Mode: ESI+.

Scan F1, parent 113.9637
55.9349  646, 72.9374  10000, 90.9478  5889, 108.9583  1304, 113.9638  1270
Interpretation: Likely iron adduct ion: FeC2H4NO+. Estimated probability 0.97. Retention 2 s.

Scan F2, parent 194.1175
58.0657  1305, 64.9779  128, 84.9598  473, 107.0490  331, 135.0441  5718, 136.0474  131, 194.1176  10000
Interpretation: Tentatively (4-carboxyphenyl)methyl-trimethylazanium, C[N+](C)(C)Cc1ccc(C(=O)O)cc1 (C11H16NO2, [M]+). Estimated probability 0.57. Retention 3 s.
Fragment ions: 58.0657 C3H8N+; 107.0490 C7H7O+; 135.0441 C8H7O2+; 194.1176 C11H16NO2+ precursor
Chance of each structure for C11H16NO2 [M]+: (4-carboxyphenyl)methyl-trimethylazanium, C[N+](C)(C)Cc1ccc(C(=O)O)cc1 (0.57); (3-carboxyphenyl)methyl-trimethylazanium, C[N+](C)(C)Cc1cccc(C(=O)O)c1 (0.06); something else (0.37)

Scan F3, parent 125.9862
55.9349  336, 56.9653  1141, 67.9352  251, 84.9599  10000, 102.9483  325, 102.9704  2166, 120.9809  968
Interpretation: Likely calcium adduct ion: CaC3H4NO2+. Estimated probability 0.65. Retention 3 s.

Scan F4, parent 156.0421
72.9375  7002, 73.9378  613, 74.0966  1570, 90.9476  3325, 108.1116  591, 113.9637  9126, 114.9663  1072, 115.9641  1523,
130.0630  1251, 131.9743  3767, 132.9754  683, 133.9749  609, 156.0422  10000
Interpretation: Likely inorganic or metal-containing ion. This scan alone may not settle the call. Estimated probability 0.78. Retention 4 s.

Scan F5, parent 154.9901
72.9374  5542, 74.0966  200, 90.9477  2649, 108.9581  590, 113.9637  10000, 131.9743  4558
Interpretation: Likely inorganic or metal-containing ion. Estimated probability 0.80. Retention 9 s.

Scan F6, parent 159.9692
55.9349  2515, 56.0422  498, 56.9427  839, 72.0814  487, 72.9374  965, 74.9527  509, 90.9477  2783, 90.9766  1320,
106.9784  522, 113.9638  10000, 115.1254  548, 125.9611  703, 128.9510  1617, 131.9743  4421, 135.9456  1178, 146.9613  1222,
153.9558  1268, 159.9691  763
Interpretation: Likely inorganic or metal-containing ion. Estimated probability 0.80. Retention 12 s.

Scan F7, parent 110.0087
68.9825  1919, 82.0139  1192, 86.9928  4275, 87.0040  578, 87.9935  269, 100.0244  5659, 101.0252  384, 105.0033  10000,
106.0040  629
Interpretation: Likely magnesium adduct ion: MgC3H4NO2+. Estimated probability 0.96. Retention 13 s.

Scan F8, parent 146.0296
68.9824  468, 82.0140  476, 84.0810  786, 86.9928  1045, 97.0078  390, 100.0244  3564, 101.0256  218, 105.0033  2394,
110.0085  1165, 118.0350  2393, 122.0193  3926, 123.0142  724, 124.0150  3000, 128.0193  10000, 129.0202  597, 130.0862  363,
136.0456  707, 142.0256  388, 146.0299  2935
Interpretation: Likely magnesium adduct ion: MgC3H8NO4+. Estimated probability 0.67. Retention 14 s.

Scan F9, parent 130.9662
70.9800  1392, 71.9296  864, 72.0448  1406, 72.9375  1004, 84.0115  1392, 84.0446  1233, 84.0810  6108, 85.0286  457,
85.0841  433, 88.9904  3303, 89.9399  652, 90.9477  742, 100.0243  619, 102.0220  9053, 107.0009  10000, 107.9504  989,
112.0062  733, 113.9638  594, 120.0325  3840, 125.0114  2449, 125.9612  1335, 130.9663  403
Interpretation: Likely iron adduct ion: FeC2H5NO2+. This scan alone may not settle the call. Estimated probability 0.95. Retention 14 s.

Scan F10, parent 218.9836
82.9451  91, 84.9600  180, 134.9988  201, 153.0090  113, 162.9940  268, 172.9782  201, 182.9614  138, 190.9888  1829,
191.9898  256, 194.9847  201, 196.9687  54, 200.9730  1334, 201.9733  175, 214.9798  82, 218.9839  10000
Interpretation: Ion formula probably C7H4N2NaO3S+. The call may need more than this one scan. Estimated probability 0.69. Retention 14 s.
Fragment ions: 134.9988 C4H4N2NaS+; 162.9940 C5H4N2NaOS+; 190.9888 C6H4N2NaO2S+; 218.9839 C7H4N2NaO3S+ precursor

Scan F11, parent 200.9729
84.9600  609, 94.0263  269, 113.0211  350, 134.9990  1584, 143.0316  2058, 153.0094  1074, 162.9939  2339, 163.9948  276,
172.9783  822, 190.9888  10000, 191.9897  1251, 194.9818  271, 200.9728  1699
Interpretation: Likely calcium adduct ion: CaC8H3NO3+. This scan alone may not settle the call. Estimated probability 0.91. Retention 14 s.

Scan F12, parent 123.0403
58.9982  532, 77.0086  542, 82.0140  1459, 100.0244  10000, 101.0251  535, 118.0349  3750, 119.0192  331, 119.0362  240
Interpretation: Likely magnesium adduct ion: MgC4H7N2O+. Estimated probability 0.89. Retention 15 s.

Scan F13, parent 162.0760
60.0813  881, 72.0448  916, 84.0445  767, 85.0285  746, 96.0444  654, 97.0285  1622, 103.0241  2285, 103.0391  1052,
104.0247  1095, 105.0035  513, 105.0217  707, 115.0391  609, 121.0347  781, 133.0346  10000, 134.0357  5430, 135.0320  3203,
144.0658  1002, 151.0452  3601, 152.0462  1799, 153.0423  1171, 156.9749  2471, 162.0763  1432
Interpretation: Ion formula probably C6H12NO4+. Much of the strong signal is not assigned to this ion. Retention 15 s.

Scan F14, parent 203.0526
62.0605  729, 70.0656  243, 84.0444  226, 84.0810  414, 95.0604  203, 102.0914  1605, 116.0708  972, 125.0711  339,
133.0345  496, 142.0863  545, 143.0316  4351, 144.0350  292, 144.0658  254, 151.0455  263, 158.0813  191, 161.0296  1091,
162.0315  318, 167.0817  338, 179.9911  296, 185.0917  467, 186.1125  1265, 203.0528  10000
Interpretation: The ion is C6H12NaO6+. This scan alone may not settle the call. Retention 16 s.

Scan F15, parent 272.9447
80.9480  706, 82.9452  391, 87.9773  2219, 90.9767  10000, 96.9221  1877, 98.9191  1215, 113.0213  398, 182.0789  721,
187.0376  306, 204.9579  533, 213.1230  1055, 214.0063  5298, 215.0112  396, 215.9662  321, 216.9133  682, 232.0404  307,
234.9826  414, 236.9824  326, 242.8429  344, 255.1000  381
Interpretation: Likely inorganic or metal-containing ion. This scan alone may not settle the call. Estimated probability 0.78. Retention 17 s.

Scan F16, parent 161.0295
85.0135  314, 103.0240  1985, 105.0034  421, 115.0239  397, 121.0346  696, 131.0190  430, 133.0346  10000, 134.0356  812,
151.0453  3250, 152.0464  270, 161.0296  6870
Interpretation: Likely magnesium adduct ion: MgC4H9O5+. Estimated probability 0.94. Retention 17 s.

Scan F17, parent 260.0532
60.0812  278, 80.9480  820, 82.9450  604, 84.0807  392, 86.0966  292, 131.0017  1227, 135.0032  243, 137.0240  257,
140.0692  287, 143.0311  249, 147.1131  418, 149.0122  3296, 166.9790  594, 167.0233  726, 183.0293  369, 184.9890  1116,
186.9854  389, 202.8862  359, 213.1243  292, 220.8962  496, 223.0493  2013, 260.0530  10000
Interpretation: Low-mass fragments fit 60.0812 C3H10N+. Retention 18 s.

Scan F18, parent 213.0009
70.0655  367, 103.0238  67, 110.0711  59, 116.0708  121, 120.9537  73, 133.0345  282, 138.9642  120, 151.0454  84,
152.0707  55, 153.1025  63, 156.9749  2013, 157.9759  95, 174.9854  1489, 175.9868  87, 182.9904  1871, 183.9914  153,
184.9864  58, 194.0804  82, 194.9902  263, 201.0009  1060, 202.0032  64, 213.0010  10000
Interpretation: Precursor loses H2O to 194.9902, CH2O to 182.9904, HPO3 to 133.0345. Retention 19 s.

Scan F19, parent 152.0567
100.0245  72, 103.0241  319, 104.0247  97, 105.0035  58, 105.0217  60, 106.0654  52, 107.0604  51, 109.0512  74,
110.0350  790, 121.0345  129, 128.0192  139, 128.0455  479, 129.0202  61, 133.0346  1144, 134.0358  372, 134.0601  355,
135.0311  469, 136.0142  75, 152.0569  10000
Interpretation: The ion is C5H6N5O+. Retention 19 s.

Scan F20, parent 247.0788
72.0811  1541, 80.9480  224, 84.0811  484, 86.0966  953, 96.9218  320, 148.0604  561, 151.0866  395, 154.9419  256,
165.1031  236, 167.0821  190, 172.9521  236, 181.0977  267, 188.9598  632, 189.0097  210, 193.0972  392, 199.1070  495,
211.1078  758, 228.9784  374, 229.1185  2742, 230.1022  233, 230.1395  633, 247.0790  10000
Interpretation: Low-mass fragments fit 167.0821 C8H11N2O2+, 151.0866 C8H11N2O+, 84.0811 C5H10N+, 72.0811 C4H10N+. Retention 19 s.

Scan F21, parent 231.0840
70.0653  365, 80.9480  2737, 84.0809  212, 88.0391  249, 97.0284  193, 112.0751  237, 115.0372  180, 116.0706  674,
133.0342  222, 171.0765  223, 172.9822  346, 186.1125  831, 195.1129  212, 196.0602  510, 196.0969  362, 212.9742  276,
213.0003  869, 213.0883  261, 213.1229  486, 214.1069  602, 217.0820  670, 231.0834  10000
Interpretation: Low-mass fragments fit 171.0765 C7H11N2O3+, 88.0391 C3H6NO2+, 84.0809 C5H10N+, 70.0653 C4H8N+. Retention 19 s.

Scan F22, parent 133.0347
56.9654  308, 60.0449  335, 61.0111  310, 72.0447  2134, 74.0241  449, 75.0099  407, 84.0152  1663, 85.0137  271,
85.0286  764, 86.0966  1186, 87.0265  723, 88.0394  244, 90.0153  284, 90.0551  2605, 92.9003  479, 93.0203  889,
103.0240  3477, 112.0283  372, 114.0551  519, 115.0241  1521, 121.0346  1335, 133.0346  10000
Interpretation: Precursor loses H2O to 115.0241, CH2O to 103.0240. Retention 20 s.

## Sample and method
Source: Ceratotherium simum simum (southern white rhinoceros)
Mass spectrometer: Q Exactive
Study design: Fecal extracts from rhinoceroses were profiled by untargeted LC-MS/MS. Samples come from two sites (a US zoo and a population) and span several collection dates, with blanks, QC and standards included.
Material: feces
Extract: methanol-water (1:1)
Health: healthy
Sex: male
Method: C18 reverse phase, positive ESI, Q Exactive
Data set: SD Zoo - Rhino fecal samples 2019
